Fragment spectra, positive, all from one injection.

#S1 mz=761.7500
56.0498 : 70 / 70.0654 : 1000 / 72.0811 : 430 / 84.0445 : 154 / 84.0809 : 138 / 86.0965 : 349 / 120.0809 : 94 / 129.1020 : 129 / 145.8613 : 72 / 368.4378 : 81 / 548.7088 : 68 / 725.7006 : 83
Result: By mass alone: 129.1020 C6H13N2O+, 120.0809 C8H10N+, 86.0965 C5H12N+, 84.0809 C5H10N+, 84.0445 C4H6NO+, 72.0811 C4H10N+, 70.0654 C4H8N+, 56.0498 C3H6N+. RT = 4.3 min

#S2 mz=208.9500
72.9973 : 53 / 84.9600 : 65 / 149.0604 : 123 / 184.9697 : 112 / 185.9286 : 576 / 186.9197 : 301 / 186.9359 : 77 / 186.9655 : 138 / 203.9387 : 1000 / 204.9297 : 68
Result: Likely inorganic or metal-containing ion. (p = 0.65). RT = 0.6 min

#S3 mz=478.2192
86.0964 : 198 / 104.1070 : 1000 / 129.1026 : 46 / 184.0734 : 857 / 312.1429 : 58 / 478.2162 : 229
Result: Ranked ion formulas (unconfirmed): C26H33NNaO6+ (92% of fragment height). By mass alone: 104.1070 C5H14NO+, 86.0964 C5H12N+. RT = 2.9 min

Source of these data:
Organism or sample type: Mus musculus
MS platform: Q Exactive
Preparation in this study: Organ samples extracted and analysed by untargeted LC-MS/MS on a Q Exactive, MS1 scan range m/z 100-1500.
Material: heart
Sex: female
Title: ABX 3D Mouse Plates 22-28
